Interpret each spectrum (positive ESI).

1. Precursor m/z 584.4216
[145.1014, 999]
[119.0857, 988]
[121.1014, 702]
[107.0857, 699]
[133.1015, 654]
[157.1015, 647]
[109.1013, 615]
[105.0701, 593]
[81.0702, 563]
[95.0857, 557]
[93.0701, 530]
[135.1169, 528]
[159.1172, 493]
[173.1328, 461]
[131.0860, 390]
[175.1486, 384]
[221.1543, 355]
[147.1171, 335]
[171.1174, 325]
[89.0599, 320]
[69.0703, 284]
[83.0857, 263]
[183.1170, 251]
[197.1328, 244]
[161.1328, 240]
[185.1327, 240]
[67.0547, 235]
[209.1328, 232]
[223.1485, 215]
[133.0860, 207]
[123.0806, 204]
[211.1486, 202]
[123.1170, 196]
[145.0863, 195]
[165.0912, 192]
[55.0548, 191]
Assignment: By mass alone: 173.1328 C13H17+, 171.1174 C13H15+, 161.1328 C12H17+, 159.1172 C12H15+, 157.1015 C12H13+, 147.1171 C11H15+, 145.1014 C11H13+, 145.0863 C7H13O3+, 135.1169 C10H15+, 133.1015 C10H13+, 133.0860 C6H13O3+, 131.0860 C10H11+, 123.1170 C9H15+, 123.0806 C8H11O+, 119.0857 C9H11+, 109.1013 C8H13+, 107.0857 C8H11+, 105.0701 C8H9+, 95.0857 C7H11+, 93.0701 C7H9+, 89.0599 C4H9O2+, 83.0857 C6H11+, 81.0702 C6H9+, 69.0703 C5H9+, 67.0547 C5H7+, 55.0548 C4H7+. Observed at 413 s.

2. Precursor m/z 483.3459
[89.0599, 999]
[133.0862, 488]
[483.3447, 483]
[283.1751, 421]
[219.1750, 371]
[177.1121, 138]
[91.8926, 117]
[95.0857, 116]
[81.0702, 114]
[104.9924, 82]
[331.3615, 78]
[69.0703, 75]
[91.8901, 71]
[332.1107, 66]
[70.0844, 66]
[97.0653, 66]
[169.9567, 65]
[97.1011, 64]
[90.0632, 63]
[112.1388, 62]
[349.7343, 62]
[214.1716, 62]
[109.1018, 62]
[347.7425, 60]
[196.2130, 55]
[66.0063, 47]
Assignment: Best ion formula, uncertain: C29H48NaO4+. This ion alone may not settle the call. Confidence 0.88. Observed at 414 s.
Peaks: 69.0703: C5H9+; 81.0702: C6H9+; 95.0857: C7H11+; 97.0653: C6H9O+; 97.1011: C7H13+; 109.1018: C8H13+; 219.1750: C15H23O+; 483.3447: precursor

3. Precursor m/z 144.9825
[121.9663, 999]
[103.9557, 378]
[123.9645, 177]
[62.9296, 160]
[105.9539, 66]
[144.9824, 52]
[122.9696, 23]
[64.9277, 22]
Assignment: Reads as inorganic or metal-containing ion. Confidence 0.80. Observed at 414 s.

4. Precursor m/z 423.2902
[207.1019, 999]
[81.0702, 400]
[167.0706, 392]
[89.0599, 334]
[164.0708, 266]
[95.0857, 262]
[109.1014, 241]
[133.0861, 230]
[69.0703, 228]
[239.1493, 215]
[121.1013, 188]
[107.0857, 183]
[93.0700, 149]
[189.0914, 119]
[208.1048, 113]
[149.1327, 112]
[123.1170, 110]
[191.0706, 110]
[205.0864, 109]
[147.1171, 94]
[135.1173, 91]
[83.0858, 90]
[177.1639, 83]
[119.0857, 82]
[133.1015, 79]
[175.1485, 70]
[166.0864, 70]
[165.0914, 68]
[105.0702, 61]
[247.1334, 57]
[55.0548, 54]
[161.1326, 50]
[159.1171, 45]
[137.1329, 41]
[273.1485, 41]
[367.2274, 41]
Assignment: Best ion formula, uncertain: C28H39O3+. Confidence 0.54. Observed at 415 s.
Peaks: 55.0548: C4H7+; 69.0703: C5H9+; 81.0702: C6H9+; 83.0858: C6H11+; 93.0700: C7H9+; 95.0857: C7H11+; 105.0702: C8H9+; 107.0857: C8H11+; 109.1014: C8H13+; 119.0857: C9H11+; 123.1170: C9H15+; 133.1015: C10H13+; 135.1173: C10H15+; 137.1329: C10H17+; 147.1171: C11H15+; 149.1327: C11H17+; 159.1171: C12H15+; 161.1326: C12H17+; 165.0914: C10H13O2+; 167.0706: C9H11O3+; 175.1485: C13H19+; 177.1639: C13H21+; 189.0914: C12H13O2+; 191.0706: C11H11O3+; 205.0864: C12H13O3+; 207.1019: C12H15O3+; 247.1334: C15H19O3+; 273.1485: C17H21O3+; 367.2274: C24H31O3+ loss of C4H8

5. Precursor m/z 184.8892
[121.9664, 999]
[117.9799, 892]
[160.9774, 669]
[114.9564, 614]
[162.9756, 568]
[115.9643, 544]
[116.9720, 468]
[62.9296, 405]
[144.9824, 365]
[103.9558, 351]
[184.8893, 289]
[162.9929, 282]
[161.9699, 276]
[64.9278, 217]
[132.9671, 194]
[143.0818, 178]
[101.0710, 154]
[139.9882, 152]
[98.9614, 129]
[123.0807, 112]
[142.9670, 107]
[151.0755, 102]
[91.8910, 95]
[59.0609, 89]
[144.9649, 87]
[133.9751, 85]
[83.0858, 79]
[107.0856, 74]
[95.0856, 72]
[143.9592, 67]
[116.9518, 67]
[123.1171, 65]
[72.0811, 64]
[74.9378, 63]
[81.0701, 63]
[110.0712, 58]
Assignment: Reads as inorganic or metal-containing ion. Confidence 0.80. Observed at 415 s.

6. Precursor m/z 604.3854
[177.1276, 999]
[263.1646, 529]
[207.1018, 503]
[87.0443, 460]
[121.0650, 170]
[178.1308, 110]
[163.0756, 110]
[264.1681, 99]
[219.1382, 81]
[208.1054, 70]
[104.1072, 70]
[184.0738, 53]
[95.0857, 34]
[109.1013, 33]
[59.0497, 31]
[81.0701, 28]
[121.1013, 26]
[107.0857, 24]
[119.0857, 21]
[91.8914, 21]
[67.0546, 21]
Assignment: [M+NH4]+ of C34H50O8, probably Cc1cc(CCC(=O)OCCOCCOCCOC(=O)CCc2cc(C)c(O)c(C(C)(C)C)c2)cc(C(C)(C)C)c1O. Class: Benzene and substituted derivatives. Confidence 0.84. Observed at 416 s.
Ranked candidates for C34H50O8 [M+NH4]+: Cc1cc(CCC(=O)OCCOCCOCCOC(=O)CCc2cc(C)c(O)c(C(C)(C)C)c2)cc(C(C)(C)C)c1O: 0.84; other: 0.16
Peaks: 87.0443: C4H7O2+; 121.0650: C8H9O+; 163.0756: C10H11O2+; 177.1276: C12H17O+ (*Cc1cc(C)c(O)c(C(C)(C)C)c1); 207.1018: C12H15O3+; 219.1382: C14H19O2+ (*C(=O)CCc1cc(C)c(O)c(C(C)(C)C)c1); 263.1646: C16H23O3+ (*CCOC(=O)CCc1cc(C)c(O)c(C(C)(C)C)c1)

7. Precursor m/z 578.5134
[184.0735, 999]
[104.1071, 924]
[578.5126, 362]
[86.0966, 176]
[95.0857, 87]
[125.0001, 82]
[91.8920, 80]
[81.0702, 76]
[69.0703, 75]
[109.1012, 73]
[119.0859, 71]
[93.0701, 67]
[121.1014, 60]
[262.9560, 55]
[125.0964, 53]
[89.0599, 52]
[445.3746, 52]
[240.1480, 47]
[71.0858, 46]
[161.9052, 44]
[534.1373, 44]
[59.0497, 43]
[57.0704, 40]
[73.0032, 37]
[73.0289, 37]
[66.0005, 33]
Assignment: By mass alone: 125.0964 C8H13O+, 119.0859 C9H11+, 109.1012 C8H13+, 104.1071 C5H14NO+, 95.0857 C7H11+, 93.0701 C7H9+, 89.0599 C4H9O2+, 86.0966 C5H12N+, 81.0702 C6H9+, 69.0703 C5H9+. Observed at 416 s.

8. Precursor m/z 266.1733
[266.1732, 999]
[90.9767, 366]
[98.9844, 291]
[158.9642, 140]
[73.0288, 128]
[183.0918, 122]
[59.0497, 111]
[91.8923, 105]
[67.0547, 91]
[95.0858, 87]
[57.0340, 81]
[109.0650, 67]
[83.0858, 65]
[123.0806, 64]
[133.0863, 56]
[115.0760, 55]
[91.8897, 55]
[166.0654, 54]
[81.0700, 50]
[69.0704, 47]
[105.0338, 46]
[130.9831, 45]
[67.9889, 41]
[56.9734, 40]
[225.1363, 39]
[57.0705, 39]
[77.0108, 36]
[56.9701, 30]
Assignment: Best ion formula, uncertain: C13H25NNaO3+. This ion alone may not settle the call. Confidence 0.80. Observed at 417 s.
Peaks: 57.0340: C3H5O+; 57.0705: C4H9+; 59.0497: C3H7O+; 67.0547: C5H7+; 67.9889: C3O2+•; 69.0704: C5H9+; 73.0288: C3H5O2+; 81.0700: C6H9+; 83.0858: C6H11+; 95.0858: C7H11+; 105.0338: C7H5O+; 109.0650: C7H9O+; 115.0760: C6H11O2+; 123.0806: C8H11O+; 266.1732: precursor

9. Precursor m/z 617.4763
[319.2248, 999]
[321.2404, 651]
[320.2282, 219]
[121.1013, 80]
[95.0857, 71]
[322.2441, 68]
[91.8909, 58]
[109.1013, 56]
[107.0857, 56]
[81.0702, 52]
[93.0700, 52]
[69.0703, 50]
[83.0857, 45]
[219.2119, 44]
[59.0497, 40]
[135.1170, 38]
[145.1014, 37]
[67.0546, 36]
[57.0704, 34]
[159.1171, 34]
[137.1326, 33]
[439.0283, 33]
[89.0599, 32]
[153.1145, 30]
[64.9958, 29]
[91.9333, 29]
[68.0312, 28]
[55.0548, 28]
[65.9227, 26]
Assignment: Ion C36H66NaO6+, likely [M+Na]+ of C36H66O6; structure open. Confidence 0.74. Observed at 417 s.
Peaks: 59.0497: C3H7O+; 69.0703: C5H9+; 81.0702: C6H9+; 83.0857: C6H11+; 93.0700: C7H9+; 95.0857: C7H11+; 107.0857: C8H11+; 109.1013: C8H13+; 219.2119: C16H27+; 319.2248: C18H32NaO3+; 321.2404: C18H34NaO3+

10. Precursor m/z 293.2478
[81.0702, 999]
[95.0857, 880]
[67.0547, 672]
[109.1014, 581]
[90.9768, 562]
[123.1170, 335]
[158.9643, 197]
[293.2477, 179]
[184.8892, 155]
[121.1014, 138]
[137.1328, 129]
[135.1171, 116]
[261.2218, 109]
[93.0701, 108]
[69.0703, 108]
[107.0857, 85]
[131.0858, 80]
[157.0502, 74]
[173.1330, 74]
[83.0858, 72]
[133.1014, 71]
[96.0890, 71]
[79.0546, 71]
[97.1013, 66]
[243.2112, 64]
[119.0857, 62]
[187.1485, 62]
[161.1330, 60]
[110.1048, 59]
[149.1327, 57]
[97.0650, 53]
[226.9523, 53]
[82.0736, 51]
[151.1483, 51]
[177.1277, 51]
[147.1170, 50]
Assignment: Tentatively the lipid FA 18:3 methyl ester (C19H32O2, [M+H]+). Confidence 0.82. Observed at 418 s.
Peaks: 67.0547: C5H7+; 69.0703: C5H9+; 79.0546: C6H7+; 81.0702: C6H9+; 83.0858: C6H11+; 93.0701: C7H9+; 95.0857: C7H11+; 97.0650: C6H9O+; 97.1013: C7H13+; 107.0857: C8H11+; 109.1014: C8H13+; 119.0857: C9H11+; 123.1170: C9H15+; 131.0858: C10H11+; 133.1014: C10H13+; 135.1171: C10H15+; 137.1328: C10H17+; 147.1170: C11H15+; 149.1327: C11H17+; 151.1483: C11H19+; 161.1330: C12H17+; 177.1277: C12H17O+; 243.2112: C18H27+ loss of CH6O2; 261.2218: C18H29O+ loss of CH4O; 293.2477: precursor

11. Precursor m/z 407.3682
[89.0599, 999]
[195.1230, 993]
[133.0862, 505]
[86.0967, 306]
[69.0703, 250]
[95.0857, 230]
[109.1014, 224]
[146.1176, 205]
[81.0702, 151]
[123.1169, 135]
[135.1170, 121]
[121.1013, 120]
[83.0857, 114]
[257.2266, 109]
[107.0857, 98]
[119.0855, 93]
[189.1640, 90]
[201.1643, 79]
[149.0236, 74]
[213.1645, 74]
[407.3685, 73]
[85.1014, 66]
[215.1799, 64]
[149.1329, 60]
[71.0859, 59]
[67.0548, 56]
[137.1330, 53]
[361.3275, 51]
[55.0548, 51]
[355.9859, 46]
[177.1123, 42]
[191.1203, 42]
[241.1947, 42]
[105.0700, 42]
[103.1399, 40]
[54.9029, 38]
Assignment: By mass alone: 149.1329 C11H17+, 146.1176 C7H16NO2+, 137.1330 C10H17+, 135.1170 C10H15+, 133.0862 C6H13O3+, 123.1169 C9H15+, 119.0855 C9H11+, 109.1014 C8H13+, 107.0857 C8H11+, 95.0857 C7H11+, 89.0599 C4H9O2+, 86.0967 C5H12N+, 85.1014 C6H13+, 83.0857 C6H11+, 81.0702 C6H9+, 71.0859 C5H11+, 69.0703 C5H9+, 67.0548 C5H7+, 55.0548 C4H7+. Observed at 418 s.

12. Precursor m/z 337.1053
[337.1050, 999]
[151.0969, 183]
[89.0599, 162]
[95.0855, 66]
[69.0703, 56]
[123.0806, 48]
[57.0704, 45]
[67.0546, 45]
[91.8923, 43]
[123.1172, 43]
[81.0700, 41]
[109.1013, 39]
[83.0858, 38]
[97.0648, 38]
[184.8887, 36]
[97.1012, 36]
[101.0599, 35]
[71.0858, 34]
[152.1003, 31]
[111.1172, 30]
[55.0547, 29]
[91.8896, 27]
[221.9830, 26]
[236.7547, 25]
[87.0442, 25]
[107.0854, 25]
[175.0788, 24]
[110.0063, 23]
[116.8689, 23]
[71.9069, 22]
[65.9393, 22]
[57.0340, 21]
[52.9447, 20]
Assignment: The ion is C18H18NaO5+. This ion alone may not settle the call. Confidence 0.93. Observed at 419 s.
Peaks: 55.0547: C4H7+; 57.0340: C3H5O+; 57.0704: C4H9+; 67.0546: C5H7+; 69.0703: C5H9+; 71.0858: C5H11+; 81.0700: C6H9+; 83.0858: C6H11+; 87.0442: C4H7O2+; 95.0855: C7H11+; 97.0648: C6H9O+; 97.1012: C7H13+; 101.0599: C5H9O2+; 107.0854: C8H11+; 109.1013: C8H13+; 123.0806: C8H11O+; 337.1050: precursor

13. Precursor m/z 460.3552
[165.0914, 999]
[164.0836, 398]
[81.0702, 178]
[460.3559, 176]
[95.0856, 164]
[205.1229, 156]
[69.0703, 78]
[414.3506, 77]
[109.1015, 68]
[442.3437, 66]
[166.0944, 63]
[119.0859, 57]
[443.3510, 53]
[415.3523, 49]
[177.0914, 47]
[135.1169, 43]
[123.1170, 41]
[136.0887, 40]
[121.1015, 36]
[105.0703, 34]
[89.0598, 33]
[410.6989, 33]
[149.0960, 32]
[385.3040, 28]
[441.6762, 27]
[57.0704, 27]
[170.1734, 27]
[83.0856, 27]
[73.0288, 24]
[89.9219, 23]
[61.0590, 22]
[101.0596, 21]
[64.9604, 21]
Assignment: Formula candidates: C25H51NO4P+ (score 0.83, explains 89%); C27H46N3O3+ (score 0.14, explains 88%). The first would be C25H50NO4P as [M+H]+. Assuming C25H51NO4P+: peaks explained: 442.3437 C25H49NO3P+, 135.1169 C10H15+, 123.1170 C9H15+, 119.0859 C9H11+, 109.1015 C8H13+, 95.0856 C7H11+, 81.0702 C6H9+, 69.0703 C5H9+. Observed at 419 s.

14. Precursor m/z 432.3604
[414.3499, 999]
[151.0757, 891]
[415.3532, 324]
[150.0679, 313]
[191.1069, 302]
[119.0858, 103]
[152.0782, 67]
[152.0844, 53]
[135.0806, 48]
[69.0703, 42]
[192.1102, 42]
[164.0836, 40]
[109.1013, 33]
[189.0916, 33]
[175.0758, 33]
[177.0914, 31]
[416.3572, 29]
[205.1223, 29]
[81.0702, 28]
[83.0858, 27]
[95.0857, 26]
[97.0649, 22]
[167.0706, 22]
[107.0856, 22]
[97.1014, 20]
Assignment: Losses from the precursor: H2O to 414.3499. By mass alone: 151.0757 C9H11O2+, 119.0858 C9H11+. Observed at 420 s.

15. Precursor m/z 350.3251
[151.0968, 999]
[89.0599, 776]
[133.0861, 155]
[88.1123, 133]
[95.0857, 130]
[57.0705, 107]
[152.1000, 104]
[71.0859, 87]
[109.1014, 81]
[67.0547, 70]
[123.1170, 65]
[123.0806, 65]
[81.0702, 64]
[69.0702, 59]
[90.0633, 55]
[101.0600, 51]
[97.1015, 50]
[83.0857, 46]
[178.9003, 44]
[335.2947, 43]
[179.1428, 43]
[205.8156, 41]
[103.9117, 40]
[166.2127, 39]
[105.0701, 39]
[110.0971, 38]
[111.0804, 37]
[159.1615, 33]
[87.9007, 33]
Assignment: Ion C19H44NO4+, likely [M+NH4]+ of C19H40O4; structure open. Confidence 0.90. Observed at 421 s.
Ranked candidates for C19H40O4 [M+NH4]+: 2-[2-(2-tridecoxyethoxy)ethoxy]ethanol, CCCCCCCCCCCCCOCCOCCOCCO: 0.50; 2-[2-(2-tridecan-2-yloxyethoxy)ethoxy]ethanol, CCCCCCCCCCCC(C)OCCOCCOCCO: 0.09; other: 0.41
Peaks: 57.0705: C4H9+; 67.0547: C5H7+; 69.0702: C5H9+; 71.0859: C5H11+; 81.0702: C6H9+; 83.0857: C6H11+; 95.0857: C7H11+; 97.1015: C7H13+; 101.0600: C5H9O2+; 109.1014: C8H13+; 123.0806: C8H11O+; 123.1170: C9H15+; 151.0968: C6H15O4+; 179.1428: C12H19O+

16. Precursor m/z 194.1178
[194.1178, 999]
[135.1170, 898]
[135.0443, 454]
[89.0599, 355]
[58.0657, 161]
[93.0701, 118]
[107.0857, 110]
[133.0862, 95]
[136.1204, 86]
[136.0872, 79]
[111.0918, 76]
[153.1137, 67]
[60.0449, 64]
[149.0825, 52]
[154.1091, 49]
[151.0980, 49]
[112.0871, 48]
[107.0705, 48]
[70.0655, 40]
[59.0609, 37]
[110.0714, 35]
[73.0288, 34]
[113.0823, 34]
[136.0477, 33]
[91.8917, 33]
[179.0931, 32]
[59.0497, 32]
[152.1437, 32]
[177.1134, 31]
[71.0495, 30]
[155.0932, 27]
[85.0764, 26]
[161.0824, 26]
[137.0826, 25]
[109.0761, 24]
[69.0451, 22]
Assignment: Best ion formula, uncertain: C11H16NO2+. This scan alone may not settle the call. Confidence 0.78. Observed at 422 s.
Ranked candidates: (3-carboxyphenyl)methyl-trimethylazanium, C[N+](C)(C)Cc1cccc(C(=O)O)c1 as [M]+: 0.24; (4-carboxyphenyl)methyl-trimethylazanium, C[N+](C)(C)Cc1ccc(C(=O)O)cc1 as [M]+: 0.13; 1,3-Benzodioxolylbutanamine, CCC(N)Cc1ccc2c(c1)OCO2 as [M+H]+: 0.05; other: 0.58
Peaks: 58.0657: C3H8N+; 60.0449: C2H6NO+; 70.0655: C4H8N+; 93.0701: C7H9+; 107.0857: C8H11+ loss of C3H5NO2; 135.0443: C8H7O2+ loss of C3H9N; 135.1170: C10H15+ loss of CHNO2; 194.1178: precursor

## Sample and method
Organism or sample type: Mus musculus
Acquired on: Q Exactive
Sample: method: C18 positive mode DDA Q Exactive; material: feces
Study: Maternal Infant Mouse Antibiotics
Tags: antibiotics, milk
Accession: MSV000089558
